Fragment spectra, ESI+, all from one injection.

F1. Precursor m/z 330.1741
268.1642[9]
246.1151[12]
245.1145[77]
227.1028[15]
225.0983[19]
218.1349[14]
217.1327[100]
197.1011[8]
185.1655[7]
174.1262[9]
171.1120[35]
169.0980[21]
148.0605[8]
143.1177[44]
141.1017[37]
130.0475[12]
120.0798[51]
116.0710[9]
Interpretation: Fragments with one fitting formula: 116.0710 C5H10NO2+. RT 220 s.

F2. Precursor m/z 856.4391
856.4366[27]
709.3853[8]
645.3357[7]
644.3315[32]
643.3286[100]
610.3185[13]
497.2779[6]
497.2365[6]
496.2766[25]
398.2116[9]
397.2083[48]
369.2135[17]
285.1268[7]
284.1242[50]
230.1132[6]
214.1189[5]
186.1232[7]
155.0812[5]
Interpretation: Likely formula C37H61N9O14 ([M+H]+, ion C37H62N9O14+). RT 209 s.
Annotated peaks: 856.4366: C37H62N9O14+ (precursor); 186.1232: C8H16N3O2+; 155.0812: C7H11N2O2+
Ranked candidates for C37H61N9O14 [M+H]+: CCC(C)C(NC(=O)C(CCC(=O)O)NC(=O)CNC(=O)C1CCCN1C(=O)C(NC(=O)C(N)CC(N)=O)C(C)C)C(=O)NC(C(=O)NC(CCC(=O)O)C(=O)O)C(C)C (in silico) 7%; CC(C)CC(NC(=O)C(CCC(=O)O)NC(=O)CNC(=O)C1CCCN1C(=O)C(NC(=O)C(N)CC(N)=O)C(C)C)C(=O)NC(C(=O)NC(CCC(=O)O)C(=O)O)C(C)C (in silico) 4%; not listed 89%

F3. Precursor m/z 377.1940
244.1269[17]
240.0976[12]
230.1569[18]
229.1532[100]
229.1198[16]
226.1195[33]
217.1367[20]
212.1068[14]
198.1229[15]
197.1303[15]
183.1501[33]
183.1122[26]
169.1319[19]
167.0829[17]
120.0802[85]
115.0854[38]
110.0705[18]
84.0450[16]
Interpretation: Precursor loses C6H12O6 to 197.1303. Fragments with one fitting formula: 120.0802 C8H10N+, 115.0854 C5H11N2O+, 84.0450 C4H6NO+. Possible markers: 120.0802 (phenylalanine immonium), 84.0450 (glutamate or glutamine fragment). RT 234 s.

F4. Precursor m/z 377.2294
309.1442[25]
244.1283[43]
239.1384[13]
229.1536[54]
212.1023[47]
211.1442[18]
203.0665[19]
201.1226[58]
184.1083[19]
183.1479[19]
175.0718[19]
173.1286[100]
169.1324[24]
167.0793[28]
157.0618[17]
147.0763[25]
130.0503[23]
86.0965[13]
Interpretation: Fragments with one fitting formula: 86.0965 C5H12N+. RT 226 s.

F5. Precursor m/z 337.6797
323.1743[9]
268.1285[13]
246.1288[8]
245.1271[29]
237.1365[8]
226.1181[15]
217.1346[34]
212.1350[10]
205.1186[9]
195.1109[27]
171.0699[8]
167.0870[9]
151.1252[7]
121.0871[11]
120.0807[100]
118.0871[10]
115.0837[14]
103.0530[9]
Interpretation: Fragments with one fitting formula: 120.0807 C8H10N+, 118.0871 C5H12NO2+. Possible markers: 120.0807 (phenylalanine immonium). RT 233 s.

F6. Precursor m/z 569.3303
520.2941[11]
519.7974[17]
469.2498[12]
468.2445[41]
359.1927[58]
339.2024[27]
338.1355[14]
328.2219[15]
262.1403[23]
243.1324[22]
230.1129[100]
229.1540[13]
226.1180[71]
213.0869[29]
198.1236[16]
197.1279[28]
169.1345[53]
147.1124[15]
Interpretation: No annotation. RT 235 s.

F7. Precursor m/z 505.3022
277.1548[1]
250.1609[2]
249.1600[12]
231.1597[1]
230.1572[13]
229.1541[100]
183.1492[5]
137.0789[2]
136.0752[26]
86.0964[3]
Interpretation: [M+H]+ of C26H40N4O6; a weak lead is CCC(C)C(NC(=O)C1CCCN1C(=O)C(NC(=O)C(N)Cc1ccc(O)cc1)C(C)CC)C(=O)O or something close to it. RT 238 s.
Annotated peaks: 249.1600: C14H21N2O2+; 229.1541: C11H21N2O3+; 183.1492: C10H19N2O+; 136.0752: C8H10NO+
Ranked candidates for C26H40N4O6 [M+H]+: CCC(C)C(NC(=O)C1CCCN1C(=O)C(NC(=O)C(N)Cc1ccc(O)cc1)C(C)CC)C(=O)O 38%; CCC(C)C(NC(=O)C1CCCN1C(=O)C(CC(C)C)NC(=O)C(N)Cc1ccc(O)cc1)C(=O)O (in silico) 3%; CCC(C)C(NC(=O)C(N)Cc1ccc(O)cc1)C(=O)N1CCCC1C(=O)NC(CC(C)C)C(=O)O (in silico) 3%; not listed 56%

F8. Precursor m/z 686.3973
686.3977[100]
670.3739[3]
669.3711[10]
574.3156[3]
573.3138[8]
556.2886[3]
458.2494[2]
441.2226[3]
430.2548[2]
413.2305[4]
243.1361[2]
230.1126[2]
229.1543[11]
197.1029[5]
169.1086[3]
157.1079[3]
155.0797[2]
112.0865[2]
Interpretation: [M+H]+ of C33H51N9O7; a weak lead is CCC(C)C(NC(=O)C1CCCN1C(=O)C(Cc1ccccc1)NC(=O)C1CCCN1C(=O)CNC(=O)C(N)CCCNC(=N)N)C(=O)O or something close to it. RT 236 s.
Annotated peaks: 686.3977: C33H52N9O7+ (precursor); 669.3711: C33H49N8O7+; 229.1543: C11H21N2O3+; 197.1029: C8H13N4O2+; 157.1079: C6H13N4O+; 112.0865: C5H10N3+
Ranked candidates for C33H51N9O7 [M+H]+: CCC(C)C(NC(=O)C1CCCN1C(=O)C(Cc1ccccc1)NC(=O)C1CCCN1C(=O)CNC(=O)C(N)CCCNC(=N)N)C(=O)O 64%; CC(C)CC(NC(=O)C1CCCN1C(=O)C(Cc1ccccc1)NC(=O)C1CCCN1C(=O)CNC(=O)C(N)CCCNC(=N)N)C(=O)O (in silico) 3%; not listed 33%

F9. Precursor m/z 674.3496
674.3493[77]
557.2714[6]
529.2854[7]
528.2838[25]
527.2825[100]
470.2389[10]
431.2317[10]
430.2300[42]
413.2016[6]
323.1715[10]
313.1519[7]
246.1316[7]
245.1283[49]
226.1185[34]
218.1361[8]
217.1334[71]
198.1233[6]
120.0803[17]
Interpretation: [M+H]+ of C32H47N7O9; probably CC(C)C(NC(=O)C(CO)NC(=O)C(CCC(N)=O)NC(=O)C1CCCN1C(=O)C1CCCN1C(=O)C(N)Cc1ccccc1)C(=O)O or a near isomer. RT 231 s.
Annotated peaks: 674.3493: C32H48N7O9+ (precursor); 245.1283: C14H17N2O2+; 226.1185: C10H16N3O3+; 217.1334: C13H17N2O+; 198.1233: C9H16N3O2+; 120.0803: C8H10N+
Ranked candidates for C32H47N7O9 [M+H]+: CC(C)C(NC(=O)C(CO)NC(=O)C(CCC(N)=O)NC(=O)C1CCCN1C(=O)C1CCCN1C(=O)C(N)Cc1ccccc1)C(=O)O 74%; not listed 26%

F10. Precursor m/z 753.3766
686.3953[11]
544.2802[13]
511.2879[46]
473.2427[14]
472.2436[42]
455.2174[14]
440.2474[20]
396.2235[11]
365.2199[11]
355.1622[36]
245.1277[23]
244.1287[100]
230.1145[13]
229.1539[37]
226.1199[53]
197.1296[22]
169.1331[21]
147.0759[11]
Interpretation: Likely formula C33H52N8O12 ([M+H]+, ion C33H53N8O12+). A better scan would help confirm this. RT 236 s.
Annotated peaks: 245.1277: C14H17N2O2+; 229.1539: C11H21N2O3+; 169.1331: C9H17N2O+; 147.0759: C5H11N2O3+

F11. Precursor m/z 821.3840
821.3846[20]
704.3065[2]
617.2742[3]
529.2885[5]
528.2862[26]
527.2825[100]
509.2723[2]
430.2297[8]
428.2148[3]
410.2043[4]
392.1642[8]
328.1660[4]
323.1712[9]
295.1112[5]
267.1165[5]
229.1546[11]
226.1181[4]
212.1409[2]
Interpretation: Likely formula C37H56N8O11S ([M+H]+, ion C37H57N8O11S+). RT 237 s.
Annotated peaks: 821.3846: C37H57N8O11S+ (precursor); 229.1546: C11H21N2O3+; 226.1181: C10H16N3O3+
Ranked candidates for C37H56N8O11S [M+H]+: CC(C)C(NC(=O)C(CO)NC(=O)C(CCC(N)=O)NC(=O)C1CCCN1C(=O)C1CCCN1C(=O)C(Cc1ccccc1)NC(=O)C(N)CCS(C)=O)C(=O)O (in silico) 14%; not listed 86%

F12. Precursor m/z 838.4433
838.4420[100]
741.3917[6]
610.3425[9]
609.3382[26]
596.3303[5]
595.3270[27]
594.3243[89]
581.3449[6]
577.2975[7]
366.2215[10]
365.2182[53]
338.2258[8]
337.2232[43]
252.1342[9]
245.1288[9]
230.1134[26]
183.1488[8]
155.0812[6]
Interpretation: [M+H]+ of C41H59N9O10; a weak lead is CCC(C)C(NC(=O)C1CCCN1C(=O)CNC(=O)C1CCCN1C(=O)C(Cc1ccccc1)NC(=O)C1CCCN1)C(=O)N1CCCC1C(=O)NC(CC(N)=O)C(=O)O or something close to it. Class: Peptidomimetics. RT 241 s.
Annotated peaks: 838.4420: C41H60N9O10+ (precursor); 741.3917: C36H53N8O9+; 252.1342: C12H18N3O3+; 183.1488: C10H19N2O+; 155.0812: C7H11N2O2+
Ranked candidates for C41H59N9O10 [M+H]+: CCC(C)C(NC(=O)C1CCCN1C(=O)CNC(=O)C1CCCN1C(=O)C(Cc1ccccc1)NC(=O)C1CCCN1)C(=O)N1CCCC1C(=O)NC(CC(N)=O)C(=O)O 52%; CC(C)CC(NC(=O)C1CCCN1C(=O)CNC(=O)C1CCCN1C(=O)C(Cc1ccccc1)NC(=O)C1CCCN1)C(=O)N1CCCC1C(=O)NC(CC(N)=O)C(=O)O (in silico) 5%; not listed 43%

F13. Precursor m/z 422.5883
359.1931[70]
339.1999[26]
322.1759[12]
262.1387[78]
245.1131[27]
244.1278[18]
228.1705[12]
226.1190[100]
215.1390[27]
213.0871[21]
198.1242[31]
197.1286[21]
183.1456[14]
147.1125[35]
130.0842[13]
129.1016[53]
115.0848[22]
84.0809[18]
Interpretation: Fragments with one fitting formula: 115.0848 C5H11N2O+, 84.0809 C5H10N+. Possible markers: 84.0809 (lysine or pipecolate immonium). RT 222 s.

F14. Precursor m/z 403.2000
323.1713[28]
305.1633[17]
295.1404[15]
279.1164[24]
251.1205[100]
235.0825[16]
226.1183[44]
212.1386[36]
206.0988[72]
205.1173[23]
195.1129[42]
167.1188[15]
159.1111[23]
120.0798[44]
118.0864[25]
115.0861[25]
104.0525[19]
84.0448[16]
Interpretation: Fragments with one fitting formula: 118.0864 C5H12NO2+, 115.0861 C5H11N2O+, 84.0448 C4H6NO+. Possible markers: 84.0448 (glutamate or glutamine fragment). Candidate ion formulas, none certain: C17H31N4O5S+ (93% of fragment height). RT 223 s.

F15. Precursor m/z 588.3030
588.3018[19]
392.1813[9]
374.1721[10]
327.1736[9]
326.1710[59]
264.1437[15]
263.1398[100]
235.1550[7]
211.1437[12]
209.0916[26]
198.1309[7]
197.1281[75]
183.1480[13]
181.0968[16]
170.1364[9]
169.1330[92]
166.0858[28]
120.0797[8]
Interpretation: [M+H]+ of C29H41N5O8; probably CC(C)C(NC(=O)C1CCCN1)C(=O)NC(CCC(=O)O)C(=O)N1CCCC1C(=O)NC(Cc1ccccc1)C(=O)O or a near isomer. Class: Polypeptides. RT 224 s.
Annotated peaks: 588.3018: C29H42N5O8+ (precursor); 374.1721: C19H24N3O5+; 235.1550: C12H19N4O+; 211.1437: C11H19N2O2+; 209.0916: C10H13N2O3+; 197.1281: C10H17N2O2+; 183.1480: C10H19N2O+; 181.0968: C9H13N2O2+; 169.1330: C9H17N2O+; 166.0858: C9H12NO2+; 120.0797: C8H10N+
Ranked candidates for C29H41N5O8 [M+H]+: CC(C)C(NC(=O)C1CCCN1)C(=O)NC(CCC(=O)O)C(=O)N1CCCC1C(=O)NC(Cc1ccccc1)C(=O)O 79%; not listed 21%

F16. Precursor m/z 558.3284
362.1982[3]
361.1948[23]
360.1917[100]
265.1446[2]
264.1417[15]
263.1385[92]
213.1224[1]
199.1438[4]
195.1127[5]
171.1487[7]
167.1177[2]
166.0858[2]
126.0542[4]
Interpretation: [M+H]+ of C29H43N5O6; probably CC(C)C(N)C(=O)NC(C(=O)N1CCCC1C(=O)N1CCCC1C(=O)NC(Cc1ccccc1)C(=O)O)C(C)C or a near isomer. RT 243 s.
Annotated peaks: 360.1917: C19H26N3O4+; 263.1385: C14H19N2O3+; 199.1438: C10H19N2O2+; 195.1127: C10H15N2O2+; 171.1487: C9H19N2O+
Ranked candidates for C29H43N5O6 [M+H]+: CC(C)C(N)C(=O)NC(C(=O)N1CCCC1C(=O)N1CCCC1C(=O)NC(Cc1ccccc1)C(=O)O)C(C)C 78%; not listed 22%

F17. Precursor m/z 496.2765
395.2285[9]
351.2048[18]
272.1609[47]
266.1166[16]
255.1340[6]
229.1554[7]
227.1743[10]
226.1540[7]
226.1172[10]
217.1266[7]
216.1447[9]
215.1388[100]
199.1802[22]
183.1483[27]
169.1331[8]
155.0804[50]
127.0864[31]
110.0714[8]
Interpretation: Likely formula C23H37N5O7 ([M+H]+, ion C23H38N5O7+). A better scan would help confirm this. RT 226 s.
Annotated peaks: 395.2285: C19H31N4O5+; 351.2048: C22H27N2O2+; 266.1166: C17H16NO2+; 255.1340: C12H19N2O4+; 227.1743: C12H23N2O2+; 226.1540: C11H20N3O2+; 226.1172: C10H16N3O3+; 217.1266: C8H17N4O3+; 215.1388: C10H19N2O3+; 199.1802: C11H23N2O+; 183.1483: C10H19N2O+; 169.1331: C9H17N2O+; 155.0804: C7H11N2O2+; 127.0864: C6H11N2O+; 110.0714: C5H8N3+
Ranked candidates for C23H37N5O7 [M+H]+: CCC(C)C(NC(=O)C1CCCN1C(=O)CNC(=O)C1CCC(=O)N1)C(=O)NC(C(=O)O)C(C)C (in silico) 13%; CC(C)CC(NC(=O)C1CCCN1C(=O)CNC(=O)C1CCC(=O)N1)C(=O)NC(C(=O)O)C(C)C (in silico) 3%; not listed 84%

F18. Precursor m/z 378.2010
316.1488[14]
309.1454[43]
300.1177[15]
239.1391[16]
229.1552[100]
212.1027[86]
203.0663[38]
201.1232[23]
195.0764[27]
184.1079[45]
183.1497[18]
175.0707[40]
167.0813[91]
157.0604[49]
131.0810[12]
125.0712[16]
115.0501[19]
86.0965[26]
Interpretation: Likely magnesium adduct ion: MgC18H30N2O5+. RT 228 s.

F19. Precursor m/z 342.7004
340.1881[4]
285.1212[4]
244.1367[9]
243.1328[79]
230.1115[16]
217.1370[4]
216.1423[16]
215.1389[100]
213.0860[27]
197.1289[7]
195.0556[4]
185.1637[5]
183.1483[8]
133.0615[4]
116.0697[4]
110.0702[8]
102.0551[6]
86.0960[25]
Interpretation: Fragments with one fitting formula: 102.0551 C4H8NO2+, 86.0960 C5H12N+. Possible markers: 86.0960 (leucine or isoleucine immonium). RT 221 s.

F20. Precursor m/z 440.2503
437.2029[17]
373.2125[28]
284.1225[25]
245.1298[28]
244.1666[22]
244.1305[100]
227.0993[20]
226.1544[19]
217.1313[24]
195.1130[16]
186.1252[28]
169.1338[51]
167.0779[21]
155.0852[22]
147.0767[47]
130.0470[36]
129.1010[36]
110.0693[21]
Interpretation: Likely formula C20H33N5O6 ([M+H]+, ion C20H34N5O6+). A better scan would help confirm this. RT 206 s.
Annotated peaks: 284.1225: C12H18N3O5+; 227.0993: C5H15N4O6+; 226.1544: C11H20N3O2+; 195.1130: C10H15N2O2+; 186.1252: C13H16N+; 169.1338: C9H17N2O+; 155.0852: C12H11+; 147.0767: C5H11N2O3+; 129.1010: C6H13N2O+
Ranked candidates for C20H33N5O6 [M+H]+: CC(C)C(NC(=O)C1CCCN1)C(=O)N1CCCC1C(=O)NC(CCC(N)=O)C(=O)O (in silico) 13%; not listed 87%

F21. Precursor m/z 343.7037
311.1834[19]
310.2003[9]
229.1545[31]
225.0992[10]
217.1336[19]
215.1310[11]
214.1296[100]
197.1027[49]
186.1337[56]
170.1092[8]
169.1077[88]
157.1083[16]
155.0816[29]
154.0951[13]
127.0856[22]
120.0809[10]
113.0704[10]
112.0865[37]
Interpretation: Fragments with one fitting formula: 120.0809 C8H10N+, 113.0704 C5H9N2O+. RT 237 s.

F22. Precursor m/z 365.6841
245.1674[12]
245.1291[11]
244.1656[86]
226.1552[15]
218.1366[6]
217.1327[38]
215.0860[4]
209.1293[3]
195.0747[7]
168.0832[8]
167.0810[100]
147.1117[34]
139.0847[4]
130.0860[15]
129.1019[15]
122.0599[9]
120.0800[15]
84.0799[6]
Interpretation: Fragments with one fitting formula: 120.0800 C8H10N+, 84.0799 C5H10N+. RT 240 s.

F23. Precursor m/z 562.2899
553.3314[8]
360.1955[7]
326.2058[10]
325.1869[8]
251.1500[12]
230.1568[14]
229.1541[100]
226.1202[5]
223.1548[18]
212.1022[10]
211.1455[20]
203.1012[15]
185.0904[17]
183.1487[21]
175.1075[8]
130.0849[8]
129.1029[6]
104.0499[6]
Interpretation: Likely formula C24H43N5O8S ([M+H]+, ion C24H44N5O8S+). A better scan would help confirm this. RT 214 s.
Annotated peaks: 326.2058: C16H28N3O4+; 251.1500: C12H19N4O2+; 229.1541: C11H21N2O3+; 212.1022: C9H14N3O3+; 211.1455: C16H19+; 203.1012: C8H15N2O4+; 185.0904: C8H13N2O3+; 183.1487: C10H19N2O+; 175.1075: C7H15N2O3+; 130.0849: C6H12NO2+; 129.1029: C6H13N2O+; 104.0499: C7H6N+

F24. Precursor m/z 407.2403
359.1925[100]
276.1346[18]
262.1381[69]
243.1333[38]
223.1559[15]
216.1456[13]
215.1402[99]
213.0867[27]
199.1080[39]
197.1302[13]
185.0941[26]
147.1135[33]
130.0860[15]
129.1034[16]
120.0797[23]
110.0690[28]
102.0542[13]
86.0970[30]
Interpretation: Fragments with one fitting formula: 102.0542 C4H8NO2+, 86.0970 C5H12N+. Possible markers: 86.0970 (leucine or isoleucine immonium). RT 211 s.

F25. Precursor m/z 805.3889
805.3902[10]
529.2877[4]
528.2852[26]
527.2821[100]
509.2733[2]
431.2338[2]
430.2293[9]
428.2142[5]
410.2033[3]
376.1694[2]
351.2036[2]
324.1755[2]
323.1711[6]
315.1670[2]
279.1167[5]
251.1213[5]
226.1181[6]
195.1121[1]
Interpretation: Likely formula C37H56N8O10S ([M+H]+, ion C37H57N8O10S+). RT 222 s.
Annotated peaks: 805.3902: C37H57N8O10S+ (precursor); 226.1181: C10H16N3O3+
Ranked candidates for C37H56N8O10S [M+H]+: CSCCC(N)C(=O)NC(Cc1ccccc1)C(=O)N1CCCC1C(=O)N1CCCC1C(=O)NC(CCC(N)=O)C(=O)NC(CO)C(=O)NC(C(=O)O)C(C)C (in silico) 21%; not listed 79%

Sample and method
Source: Staphylococcus aureus
Acquired on: impact
Study design: Untargeted LC-MS/MS metabolomics of Staphylococcus aureus strains grown in liquid culture in two media, CA-MHB and RPMI with 10% LB. Cultures were sampled at several time points across growth, which supports comparisons of medium and strain.
Run details: strain: TCH1516; method: positive polarity, MS2; time: 4.0 h; medium: CA-MHB
Study: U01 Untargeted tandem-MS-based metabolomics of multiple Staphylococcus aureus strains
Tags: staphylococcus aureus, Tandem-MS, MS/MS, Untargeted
